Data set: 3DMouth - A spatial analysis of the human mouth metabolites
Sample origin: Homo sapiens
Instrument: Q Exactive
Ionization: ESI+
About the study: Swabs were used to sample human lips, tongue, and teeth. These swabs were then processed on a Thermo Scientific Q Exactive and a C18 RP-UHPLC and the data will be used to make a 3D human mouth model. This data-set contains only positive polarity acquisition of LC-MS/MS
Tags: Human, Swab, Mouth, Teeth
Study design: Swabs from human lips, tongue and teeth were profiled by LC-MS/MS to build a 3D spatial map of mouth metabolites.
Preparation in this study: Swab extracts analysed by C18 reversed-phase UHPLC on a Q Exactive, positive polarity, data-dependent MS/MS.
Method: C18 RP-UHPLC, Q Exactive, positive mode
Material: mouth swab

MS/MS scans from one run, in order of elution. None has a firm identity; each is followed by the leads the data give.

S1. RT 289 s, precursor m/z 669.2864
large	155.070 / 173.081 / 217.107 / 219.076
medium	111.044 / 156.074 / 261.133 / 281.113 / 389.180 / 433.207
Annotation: No confident formula. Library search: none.

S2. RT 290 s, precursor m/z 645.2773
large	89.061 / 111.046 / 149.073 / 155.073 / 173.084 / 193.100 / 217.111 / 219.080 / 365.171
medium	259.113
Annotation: Small ions: 89.061 C4H9O2+. No confident formula. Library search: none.

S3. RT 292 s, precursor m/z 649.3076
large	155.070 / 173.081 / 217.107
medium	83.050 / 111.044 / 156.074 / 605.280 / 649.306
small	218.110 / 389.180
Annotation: Tentative composition C30H49O15+. (p = 0.66).
Peaks: m/z 83.050 C5H7O+; m/z 111.044 C6H7O2+; m/z 155.070 C8H11O3+; m/z 173.081 C8H13O4+; m/z 217.107 C10H17O5+; m/z 389.180 C18H29O9+; m/z 605.280 C28H45O14+; m/z 649.306 C30H49O15+ precursor
Candidates for C30H48O15 [M+H]+, with the chance of each: O=C1CCCCC(=O)OCCOCCOC(=O)CCCCC(=O)OCCOCCOC(=O)CCCCC(=O)OCCOCCO1 (in silico) (22%); other (78%)

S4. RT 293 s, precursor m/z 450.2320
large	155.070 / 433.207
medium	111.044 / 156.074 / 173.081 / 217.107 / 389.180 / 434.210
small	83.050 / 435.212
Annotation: Likely 1,4,7,14,17,20-hexaoxacyclohexacosane-8,13,21,26-tetrone, O=C1CCCCC(=O)OCCOCCOC(=O)CCCCC(=O)OCCOCCO1 (C20H32O10, [M+NH4]+). (p = 0.74).
Peaks: m/z 83.050 C5H7O+; m/z 111.044 C6H7O2+; m/z 155.070 C8H11O3+; m/z 173.081 C8H13O4+; m/z 217.107 C10H17O5+; m/z 389.180 C18H29O9+; m/z 433.207 C20H33O10+
Candidates for C20H32O10 [M+NH4]+, with the chance of each: 1,4,7,14,17,20-hexaoxacyclohexacosane-8,13,21,26-tetrone, O=C1CCCCC(=O)OCCOCCOC(=O)CCCCC(=O)OCCOCCO1 (74%); other (26%)

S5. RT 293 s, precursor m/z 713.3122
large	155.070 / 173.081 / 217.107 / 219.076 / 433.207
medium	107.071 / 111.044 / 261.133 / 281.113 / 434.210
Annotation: Small ions: 107.071 C4H11O3+. No confident formula. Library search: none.

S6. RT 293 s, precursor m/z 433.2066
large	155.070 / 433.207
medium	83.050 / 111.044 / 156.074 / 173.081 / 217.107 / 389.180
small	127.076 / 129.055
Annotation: Tentatively 1,4,7,14,17,20-hexaoxacyclohexacosane-8,13,21,26-tetrone, O=C1CCCCC(=O)OCCOCCOC(=O)CCCCC(=O)OCCOCCO1 (C20H32O10, [M+H]+). Class: Carboxylic acids and derivatives. (p = 0.67).
Peaks: m/z 83.050 C5H7O+; m/z 111.044 C6H7O2+; m/z 127.076 C7H11O2+; m/z 155.070 C8H11O3+; m/z 173.081 C8H13O4+; m/z 217.107 C10H17O5+; m/z 389.180 C18H29O9+; m/z 433.207 C20H33O10+ precursor
Candidates for C20H32O10 [M+H]+, with the chance of each: 1,4,7,14,17,20-hexaoxacyclohexacosane-8,13,21,26-tetrone, O=C1CCCCC(=O)OCCOCCOC(=O)CCCCC(=O)OCCOCCO1 (67%); other (33%)

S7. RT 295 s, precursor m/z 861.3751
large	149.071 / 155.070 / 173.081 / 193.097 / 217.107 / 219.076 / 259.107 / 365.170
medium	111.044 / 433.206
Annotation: No confident formula. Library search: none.

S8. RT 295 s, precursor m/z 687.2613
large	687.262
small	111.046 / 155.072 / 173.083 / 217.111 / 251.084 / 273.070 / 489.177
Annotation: The ion is C30H48KO15+. Another ion of the same compound would help confirm this.

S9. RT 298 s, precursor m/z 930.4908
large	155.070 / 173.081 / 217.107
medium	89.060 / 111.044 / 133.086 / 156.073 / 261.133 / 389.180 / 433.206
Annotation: Tentative composition C42H76NO21+. (p = 0.58).
Peaks: m/z 89.060 C4H9O2+; m/z 111.044 C6H7O2+; m/z 155.070 C8H11O3+; m/z 173.081 C8H13O4+; m/z 217.107 C10H17O5+; m/z 261.133 C12H21O6+; m/z 389.180 C18H29O9+; m/z 433.206 C20H33O10+

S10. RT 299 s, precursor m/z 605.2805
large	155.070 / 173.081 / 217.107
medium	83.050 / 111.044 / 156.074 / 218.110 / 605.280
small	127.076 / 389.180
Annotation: C28H45O14+; most likely C28H44O14 as [M+H]+. No structure assigned. (p = 0.71).
Peaks: m/z 83.050 C5H7O+; m/z 111.044 C6H7O2+; m/z 127.076 C7H11O2+; m/z 155.070 C8H11O3+; m/z 173.081 C8H13O4+; m/z 217.107 C10H17O5+; m/z 389.180 C18H29O9+; m/z 605.280 C28H45O14+ precursor

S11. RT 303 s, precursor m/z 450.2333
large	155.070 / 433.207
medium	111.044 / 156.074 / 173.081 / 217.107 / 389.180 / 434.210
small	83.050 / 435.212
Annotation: Likely 1,4,7,14,17,20-hexaoxacyclohexacosane-8,13,21,26-tetrone, O=C1CCCCC(=O)OCCOCCOC(=O)CCCCC(=O)OCCOCCO1 (C20H32O10, [M+NH4]+). Class: Carboxylic acids and derivatives. (p = 0.74).
Peaks: m/z 83.050 C5H7O+; m/z 111.044 C6H7O2+; m/z 155.070 C8H11O3+; m/z 173.081 C8H13O4+; m/z 217.107 C10H17O5+; m/z 389.180 C18H29O9+; m/z 433.207 C20H33O10+
Candidates for C20H32O10 [M+NH4]+, with the chance of each: 1,4,7,14,17,20-hexaoxacyclohexacosane-8,13,21,26-tetrone, O=C1CCCCC(=O)OCCOCCOC(=O)CCCCC(=O)OCCOCCO1 (74%); other (26%)

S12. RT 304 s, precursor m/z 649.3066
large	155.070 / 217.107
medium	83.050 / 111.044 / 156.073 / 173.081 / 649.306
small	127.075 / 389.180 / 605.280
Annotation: Tentative composition C30H49O15+. (p = 0.66).
Peaks: m/z 83.050 C5H7O+; m/z 111.044 C6H7O2+; m/z 127.075 C7H11O2+; m/z 155.070 C8H11O3+; m/z 173.081 C8H13O4+; m/z 217.107 C10H17O5+; m/z 389.180 C18H29O9+; m/z 605.280 C28H45O14+; m/z 649.306 C30H49O15+ precursor
Candidates for C30H48O15 [M+H]+, with the chance of each: O=C1CCCCC(=O)OCCOCCOC(=O)CCCCC(=O)OCCOCCOC(=O)CCCCC(=O)OCCOCCO1 (in silico) (22%); other (78%)

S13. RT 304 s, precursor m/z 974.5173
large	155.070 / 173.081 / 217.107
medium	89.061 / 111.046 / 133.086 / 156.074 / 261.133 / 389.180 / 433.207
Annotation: Tentative composition C44H80NO22+. (p = 0.85).
Peaks: m/z 89.061 C4H9O2+; m/z 111.046 C6H7O2+; m/z 155.070 C8H11O3+; m/z 173.081 C8H13O4+; m/z 217.107 C10H17O5+; m/z 261.133 C12H21O6+; m/z 389.180 C18H29O9+; m/z 433.207 C20H33O10+

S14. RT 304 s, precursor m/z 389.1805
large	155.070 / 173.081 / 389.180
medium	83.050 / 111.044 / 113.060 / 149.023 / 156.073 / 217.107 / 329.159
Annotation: Tentatively 1,4,7,14,17-pentaoxacyclotricosane-8,13,18,23-tetrone, O=C1CCCCC(=O)OCCOC(=O)CCCCC(=O)OCCOCCO1 (C18H28O9, [M+H]+). (p = 0.65).
Peaks: m/z 83.050 C5H7O+; m/z 111.044 C6H7O2+; m/z 113.060 C6H9O2+; m/z 149.023 C8H5O3+; m/z 155.070 C8H11O3+; m/z 173.081 C8H13O4+; m/z 217.107 C10H17O5+; m/z 329.159 C16H25O7+; m/z 389.180 C18H29O9+ precursor
Candidates for C18H28O9 [M+H]+, with the chance of each: 1,4,7,14,17-pentaoxacyclotricosane-8,13,18,23-tetrone, O=C1CCCCC(=O)OCCOC(=O)CCCCC(=O)OCCOCCO1 (65%); other (35%)

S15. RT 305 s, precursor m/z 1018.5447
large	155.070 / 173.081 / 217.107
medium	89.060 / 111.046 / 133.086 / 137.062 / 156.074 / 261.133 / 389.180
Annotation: Tentative composition C46H84NO23+. (p = 0.58).
Peaks: m/z 89.060 C4H9O2+; m/z 111.046 C6H7O2+; m/z 155.070 C8H11O3+; m/z 173.081 C8H13O4+; m/z 217.107 C10H17O5+; m/z 261.133 C12H21O6+; m/z 389.180 C18H29O9+
